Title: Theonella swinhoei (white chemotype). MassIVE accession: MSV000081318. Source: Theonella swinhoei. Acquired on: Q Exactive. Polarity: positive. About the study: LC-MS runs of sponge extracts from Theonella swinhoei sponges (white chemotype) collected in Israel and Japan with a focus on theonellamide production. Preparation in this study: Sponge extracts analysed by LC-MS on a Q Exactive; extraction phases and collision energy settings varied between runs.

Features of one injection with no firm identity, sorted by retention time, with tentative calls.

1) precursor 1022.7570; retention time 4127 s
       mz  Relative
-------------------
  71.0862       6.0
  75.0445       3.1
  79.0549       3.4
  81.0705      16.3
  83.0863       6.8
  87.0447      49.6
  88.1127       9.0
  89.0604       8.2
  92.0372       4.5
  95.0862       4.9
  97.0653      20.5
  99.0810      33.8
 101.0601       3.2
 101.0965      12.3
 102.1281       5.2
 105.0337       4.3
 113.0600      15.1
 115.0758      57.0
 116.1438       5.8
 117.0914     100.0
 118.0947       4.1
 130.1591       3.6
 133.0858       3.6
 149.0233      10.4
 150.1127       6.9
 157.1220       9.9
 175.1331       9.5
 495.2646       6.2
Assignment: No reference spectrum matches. Formula: undetermined. Fragments with one fitting formula: 150.1127 C6H16NO3+, 117.0914 C6H13O2+, 116.1438 C7H18N+, 115.0758 C6H11O2+, 113.0600 C6H9O2+, 102.1281 C6H16N+, 101.0965 C6H13O+, 99.0810 C6H11O+, 97.0653 C6H9O+, 89.0604 C4H9O2+, 88.1127 C5H14N+, 87.0447 C4H7O2+, 83.0863 C6H11+, 81.0705 C6H9+, 71.0862 C5H11+.

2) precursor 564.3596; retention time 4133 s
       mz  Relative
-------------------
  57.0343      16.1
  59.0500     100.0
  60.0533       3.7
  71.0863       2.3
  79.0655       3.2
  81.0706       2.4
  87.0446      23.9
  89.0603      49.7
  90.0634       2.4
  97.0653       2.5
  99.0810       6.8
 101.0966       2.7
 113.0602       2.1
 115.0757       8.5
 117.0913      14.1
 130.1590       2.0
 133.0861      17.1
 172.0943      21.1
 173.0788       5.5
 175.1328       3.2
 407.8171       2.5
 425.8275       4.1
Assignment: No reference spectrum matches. Formula: undetermined. Fragments with one fitting formula: 117.0913 C6H13O2+, 115.0757 C6H11O2+, 99.0810 C6H11O+, 89.0603 C4H9O2+, 87.0446 C4H7O2+, 59.0500 C3H7O+, 57.0343 C3H5O+. Often a marker: 89.0603 (polyethylene glycol unit); isomers are possible.

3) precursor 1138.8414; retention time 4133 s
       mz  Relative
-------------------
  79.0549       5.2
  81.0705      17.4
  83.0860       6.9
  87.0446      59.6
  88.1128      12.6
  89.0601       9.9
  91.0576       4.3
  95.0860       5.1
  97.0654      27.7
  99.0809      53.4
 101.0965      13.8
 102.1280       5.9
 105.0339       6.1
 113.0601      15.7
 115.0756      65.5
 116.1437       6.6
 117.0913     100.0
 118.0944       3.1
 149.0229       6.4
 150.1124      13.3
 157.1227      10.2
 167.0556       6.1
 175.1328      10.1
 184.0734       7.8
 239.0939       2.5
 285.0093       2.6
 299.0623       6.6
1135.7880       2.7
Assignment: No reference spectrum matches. Formula: undetermined. Fragments with one fitting formula: 117.0913 C6H13O2+, 116.1437 C7H18N+, 115.0756 C6H11O2+, 113.0601 C6H9O2+, 102.1280 C6H16N+, 101.0965 C6H13O+, 99.0809 C6H11O+, 97.0654 C6H9O+, 95.0860 C7H11+, 89.0601 C4H9O2+, 88.1128 C5H14N+, 87.0446 C4H7O2+, 83.0860 C6H11+, 81.0705 C6H9+, 79.0549 C6H7+.

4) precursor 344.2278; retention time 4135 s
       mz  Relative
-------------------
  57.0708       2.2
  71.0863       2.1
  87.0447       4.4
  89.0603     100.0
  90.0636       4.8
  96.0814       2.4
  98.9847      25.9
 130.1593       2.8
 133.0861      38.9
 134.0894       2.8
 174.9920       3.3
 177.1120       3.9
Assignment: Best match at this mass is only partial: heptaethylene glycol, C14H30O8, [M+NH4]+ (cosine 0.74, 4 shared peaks). Formula: undetermined. Fragments with one fitting formula: 89.0603 C4H9O2+. Often a marker: 89.0603 (polyethylene glycol unit); isomers are possible.

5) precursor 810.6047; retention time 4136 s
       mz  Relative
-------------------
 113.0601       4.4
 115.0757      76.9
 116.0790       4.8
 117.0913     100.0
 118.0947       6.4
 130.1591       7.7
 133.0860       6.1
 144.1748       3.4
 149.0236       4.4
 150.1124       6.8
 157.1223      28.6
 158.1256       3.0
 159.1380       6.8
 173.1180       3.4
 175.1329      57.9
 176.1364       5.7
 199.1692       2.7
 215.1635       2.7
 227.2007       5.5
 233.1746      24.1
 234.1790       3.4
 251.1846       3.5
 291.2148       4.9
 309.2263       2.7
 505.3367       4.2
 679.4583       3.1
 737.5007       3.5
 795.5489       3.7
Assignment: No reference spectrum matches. Formula: undetermined. Fragments with one fitting formula: 130.1591 C8H20N+, 117.0913 C6H13O2+, 115.0757 C6H11O2+.

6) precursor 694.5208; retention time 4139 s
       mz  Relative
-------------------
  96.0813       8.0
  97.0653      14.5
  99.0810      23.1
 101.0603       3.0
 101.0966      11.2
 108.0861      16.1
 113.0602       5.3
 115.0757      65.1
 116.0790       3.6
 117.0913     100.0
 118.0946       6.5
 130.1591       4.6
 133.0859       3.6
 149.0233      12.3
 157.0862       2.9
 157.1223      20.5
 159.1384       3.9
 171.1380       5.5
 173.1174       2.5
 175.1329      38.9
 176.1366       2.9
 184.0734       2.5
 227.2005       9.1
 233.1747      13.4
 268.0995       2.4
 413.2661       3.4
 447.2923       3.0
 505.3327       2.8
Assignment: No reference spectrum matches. Formula: undetermined. Fragments with one fitting formula: 117.0913 C6H13O2+, 115.0757 C6H11O2+, 113.0602 C6H9O2+, 101.0966 C6H13O+, 99.0810 C6H11O+, 97.0653 C6H9O+, 96.0813 C6H10N+.

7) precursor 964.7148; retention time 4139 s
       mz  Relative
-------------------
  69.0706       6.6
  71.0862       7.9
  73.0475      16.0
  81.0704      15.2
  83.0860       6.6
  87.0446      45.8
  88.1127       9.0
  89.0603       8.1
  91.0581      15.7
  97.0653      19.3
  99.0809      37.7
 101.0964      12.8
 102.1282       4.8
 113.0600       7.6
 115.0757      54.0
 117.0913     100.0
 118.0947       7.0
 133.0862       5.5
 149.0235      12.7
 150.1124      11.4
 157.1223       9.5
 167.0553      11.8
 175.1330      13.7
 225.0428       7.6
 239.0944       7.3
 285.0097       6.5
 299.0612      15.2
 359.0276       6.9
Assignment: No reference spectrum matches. Formula: undetermined. Fragments with one fitting formula: 117.0913 C6H13O2+, 115.0757 C6H11O2+, 113.0600 C6H9O2+, 101.0964 C6H13O+, 99.0809 C6H11O+, 97.0653 C6H9O+, 89.0603 C4H9O2+, 88.1127 C5H14N+, 87.0446 C4H7O2+, 83.0860 C6H11+, 81.0704 C6H9+, 71.0862 C5H11+, 69.0706 C5H9+.

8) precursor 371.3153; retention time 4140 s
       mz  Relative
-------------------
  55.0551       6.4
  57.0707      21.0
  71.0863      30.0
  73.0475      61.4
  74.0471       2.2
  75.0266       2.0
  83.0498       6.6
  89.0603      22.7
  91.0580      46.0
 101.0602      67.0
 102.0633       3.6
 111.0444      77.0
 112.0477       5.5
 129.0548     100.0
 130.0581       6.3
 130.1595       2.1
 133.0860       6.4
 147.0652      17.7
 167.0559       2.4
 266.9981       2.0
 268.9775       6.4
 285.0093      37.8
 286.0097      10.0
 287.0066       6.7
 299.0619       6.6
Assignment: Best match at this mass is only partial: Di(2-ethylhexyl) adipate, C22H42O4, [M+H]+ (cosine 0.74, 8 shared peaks). Formula: undetermined. Fragments with one fitting formula: 111.0444 C6H7O2+, 101.0602 C5H9O2+, 89.0603 C4H9O2+, 83.0498 C5H7O+, 71.0863 C5H11+, 57.0707 C4H9+, 55.0551 C4H7+. Often a marker: 89.0603 (polyethylene glycol unit); isomers are possible.

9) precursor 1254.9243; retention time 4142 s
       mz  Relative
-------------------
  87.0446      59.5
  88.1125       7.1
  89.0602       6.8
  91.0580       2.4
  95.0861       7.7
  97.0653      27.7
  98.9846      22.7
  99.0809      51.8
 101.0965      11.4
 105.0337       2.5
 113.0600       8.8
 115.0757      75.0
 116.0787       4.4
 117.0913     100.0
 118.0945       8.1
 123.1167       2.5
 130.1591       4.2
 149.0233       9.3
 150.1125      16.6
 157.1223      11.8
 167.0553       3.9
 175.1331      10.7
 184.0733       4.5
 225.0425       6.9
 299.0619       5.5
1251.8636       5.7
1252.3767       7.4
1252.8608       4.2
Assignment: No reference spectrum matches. Formula: undetermined. Fragments with one fitting formula: 117.0913 C6H13O2+, 115.0757 C6H11O2+, 113.0600 C6H9O2+, 101.0965 C6H13O+, 99.0809 C6H11O+, 97.0653 C6H9O+, 95.0861 C7H11+, 89.0602 C4H9O2+, 88.1125 C5H14N+, 87.0446 C4H7O2+.

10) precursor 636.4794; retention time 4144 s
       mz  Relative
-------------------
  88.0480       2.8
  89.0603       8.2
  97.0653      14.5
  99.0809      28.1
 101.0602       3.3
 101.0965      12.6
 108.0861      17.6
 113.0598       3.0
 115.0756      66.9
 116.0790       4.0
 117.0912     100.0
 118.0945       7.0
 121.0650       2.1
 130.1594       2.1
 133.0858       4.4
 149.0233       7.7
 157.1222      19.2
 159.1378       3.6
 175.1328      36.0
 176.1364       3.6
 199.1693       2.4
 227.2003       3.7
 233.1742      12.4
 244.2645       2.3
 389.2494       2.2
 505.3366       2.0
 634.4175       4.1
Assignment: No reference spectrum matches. Formula: undetermined. Fragments with one fitting formula: 117.0912 C6H13O2+, 115.0756 C6H11O2+, 101.0965 C6H13O+, 99.0809 C6H11O+, 97.0653 C6H9O+, 89.0603 C4H9O2+.

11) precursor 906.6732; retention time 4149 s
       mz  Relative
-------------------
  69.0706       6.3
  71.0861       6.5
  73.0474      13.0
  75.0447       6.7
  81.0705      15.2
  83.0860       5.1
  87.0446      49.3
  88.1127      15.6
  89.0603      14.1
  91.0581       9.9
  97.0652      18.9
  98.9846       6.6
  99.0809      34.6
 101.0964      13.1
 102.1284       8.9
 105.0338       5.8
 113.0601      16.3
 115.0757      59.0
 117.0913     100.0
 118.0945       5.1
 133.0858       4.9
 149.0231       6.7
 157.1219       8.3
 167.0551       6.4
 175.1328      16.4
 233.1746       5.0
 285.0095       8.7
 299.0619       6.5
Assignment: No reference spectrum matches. Formula: undetermined. Fragments with one fitting formula: 117.0913 C6H13O2+, 115.0757 C6H11O2+, 113.0601 C6H9O2+, 102.1284 C6H16N+, 101.0964 C6H13O+, 99.0809 C6H11O+, 97.0652 C6H9O+, 89.0603 C4H9O2+, 88.1127 C5H14N+, 87.0446 C4H7O2+, 83.0860 C6H11+, 81.0705 C6H9+, 75.0447 C3H7O2+, 71.0861 C5H11+, 69.0706 C5H9+.

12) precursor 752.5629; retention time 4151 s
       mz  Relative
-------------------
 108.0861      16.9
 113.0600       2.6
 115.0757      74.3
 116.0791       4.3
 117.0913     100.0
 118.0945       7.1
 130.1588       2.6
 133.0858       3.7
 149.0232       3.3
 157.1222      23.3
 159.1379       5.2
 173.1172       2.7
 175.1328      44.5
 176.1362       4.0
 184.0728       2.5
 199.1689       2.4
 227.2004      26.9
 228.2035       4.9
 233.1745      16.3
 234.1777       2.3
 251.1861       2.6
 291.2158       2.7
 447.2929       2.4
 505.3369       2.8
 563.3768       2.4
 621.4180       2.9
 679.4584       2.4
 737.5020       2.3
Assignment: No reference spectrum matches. Formula: undetermined. Fragments with one fitting formula: 117.0913 C6H13O2+, 115.0757 C6H11O2+.

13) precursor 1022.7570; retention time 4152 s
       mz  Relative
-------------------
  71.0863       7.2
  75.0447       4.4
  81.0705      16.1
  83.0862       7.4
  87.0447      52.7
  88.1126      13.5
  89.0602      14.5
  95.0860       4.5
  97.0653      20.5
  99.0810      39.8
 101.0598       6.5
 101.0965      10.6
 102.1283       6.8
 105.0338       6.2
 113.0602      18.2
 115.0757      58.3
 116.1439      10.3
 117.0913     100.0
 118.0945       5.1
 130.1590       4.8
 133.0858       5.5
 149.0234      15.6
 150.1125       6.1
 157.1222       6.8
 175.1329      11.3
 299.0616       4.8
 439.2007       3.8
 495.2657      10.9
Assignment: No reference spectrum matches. Formula: undetermined. Fragments with one fitting formula: 117.0913 C6H13O2+, 116.1439 C7H18N+, 115.0757 C6H11O2+, 113.0602 C6H9O2+, 102.1283 C6H16N+, 101.0965 C6H13O+, 101.0598 C5H9O2+, 99.0810 C6H11O+, 97.0653 C6H9O+, 89.0602 C4H9O2+, 88.1126 C5H14N+, 87.0447 C4H7O2+, 83.0862 C6H11+, 81.0705 C6H9+, 71.0863 C5H11+.

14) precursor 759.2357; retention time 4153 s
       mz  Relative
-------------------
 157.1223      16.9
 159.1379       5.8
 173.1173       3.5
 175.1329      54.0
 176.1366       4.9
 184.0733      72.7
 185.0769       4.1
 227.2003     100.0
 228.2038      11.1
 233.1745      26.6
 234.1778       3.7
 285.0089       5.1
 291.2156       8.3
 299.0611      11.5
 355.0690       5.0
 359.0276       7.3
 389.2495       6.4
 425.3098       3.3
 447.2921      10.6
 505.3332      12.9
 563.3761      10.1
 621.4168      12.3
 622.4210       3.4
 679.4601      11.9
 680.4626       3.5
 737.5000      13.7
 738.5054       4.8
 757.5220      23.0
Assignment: Reads as siloxane background ion. A better scan would help confirm this.

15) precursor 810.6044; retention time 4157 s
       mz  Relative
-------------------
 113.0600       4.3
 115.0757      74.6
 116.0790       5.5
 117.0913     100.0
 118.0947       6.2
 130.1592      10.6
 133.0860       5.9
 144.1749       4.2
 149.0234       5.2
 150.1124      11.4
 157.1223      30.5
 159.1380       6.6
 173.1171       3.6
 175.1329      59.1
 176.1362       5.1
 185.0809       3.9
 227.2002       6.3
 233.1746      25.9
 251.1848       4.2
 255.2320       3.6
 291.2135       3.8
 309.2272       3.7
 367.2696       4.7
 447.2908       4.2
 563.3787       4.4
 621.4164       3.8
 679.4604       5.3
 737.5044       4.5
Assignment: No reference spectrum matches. Formula: undetermined. Fragments with one fitting formula: 130.1592 C8H20N+, 117.0913 C6H13O2+, 115.0757 C6H11O2+.

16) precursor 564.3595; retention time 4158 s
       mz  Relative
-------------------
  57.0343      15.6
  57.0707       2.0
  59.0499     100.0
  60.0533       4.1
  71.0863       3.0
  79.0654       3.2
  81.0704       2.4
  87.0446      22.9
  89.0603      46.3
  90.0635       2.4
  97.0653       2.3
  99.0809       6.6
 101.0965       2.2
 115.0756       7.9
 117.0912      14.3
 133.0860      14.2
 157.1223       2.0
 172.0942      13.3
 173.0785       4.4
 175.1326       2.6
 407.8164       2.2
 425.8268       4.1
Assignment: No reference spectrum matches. Formula: undetermined. Fragments with one fitting formula: 117.0912 C6H13O2+, 115.0756 C6H11O2+, 99.0809 C6H11O+, 89.0603 C4H9O2+, 87.0446 C4H7O2+, 59.0499 C3H7O+, 57.0343 C3H5O+. Often a marker: 89.0603 (polyethylene glycol unit); isomers are possible.

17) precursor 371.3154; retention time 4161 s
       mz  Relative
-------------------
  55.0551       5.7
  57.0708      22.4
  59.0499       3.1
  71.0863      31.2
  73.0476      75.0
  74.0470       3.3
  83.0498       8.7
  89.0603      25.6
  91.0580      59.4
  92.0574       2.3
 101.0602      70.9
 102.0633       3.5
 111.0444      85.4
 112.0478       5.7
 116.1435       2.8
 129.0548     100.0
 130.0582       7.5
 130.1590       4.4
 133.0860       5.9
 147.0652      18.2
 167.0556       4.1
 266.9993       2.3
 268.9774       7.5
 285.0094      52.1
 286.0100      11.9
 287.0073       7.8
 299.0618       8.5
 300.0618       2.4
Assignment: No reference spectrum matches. Formula: undetermined. Fragments with one fitting formula: 111.0444 C6H7O2+, 101.0602 C5H9O2+, 89.0603 C4H9O2+, 83.0498 C5H7O+, 71.0863 C5H11+, 57.0708 C4H9+, 55.0551 C4H7+. Often a marker: 89.0603 (polyethylene glycol unit); isomers are possible.

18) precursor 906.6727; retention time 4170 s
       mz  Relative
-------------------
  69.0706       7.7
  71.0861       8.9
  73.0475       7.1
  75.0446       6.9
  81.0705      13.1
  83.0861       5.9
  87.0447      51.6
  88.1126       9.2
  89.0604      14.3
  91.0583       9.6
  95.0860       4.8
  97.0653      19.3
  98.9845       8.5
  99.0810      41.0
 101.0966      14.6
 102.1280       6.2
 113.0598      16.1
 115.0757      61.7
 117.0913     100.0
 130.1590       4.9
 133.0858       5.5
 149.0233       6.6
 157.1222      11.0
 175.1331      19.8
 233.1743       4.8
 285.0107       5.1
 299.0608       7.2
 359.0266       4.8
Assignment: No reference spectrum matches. Formula: undetermined. Fragments with one fitting formula: 117.0913 C6H13O2+, 115.0757 C6H11O2+, 102.1280 C6H16N+, 101.0966 C6H13O+, 99.0810 C6H11O+, 97.0653 C6H9O+, 89.0604 C4H9O2+, 88.1126 C5H14N+, 87.0447 C4H7O2+, 83.0861 C6H11+, 81.0705 C6H9+, 75.0446 C3H7O2+, 71.0861 C5H11+, 69.0706 C5H9+.

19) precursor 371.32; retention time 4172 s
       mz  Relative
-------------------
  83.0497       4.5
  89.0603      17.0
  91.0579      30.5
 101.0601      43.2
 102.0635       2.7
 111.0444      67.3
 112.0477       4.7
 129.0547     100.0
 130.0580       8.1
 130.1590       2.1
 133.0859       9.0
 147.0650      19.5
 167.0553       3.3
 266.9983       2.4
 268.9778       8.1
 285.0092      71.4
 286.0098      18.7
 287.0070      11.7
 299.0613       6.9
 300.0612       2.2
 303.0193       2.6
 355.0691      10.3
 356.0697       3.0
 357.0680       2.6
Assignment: Reads as siloxane background ion. A better scan would help confirm this.
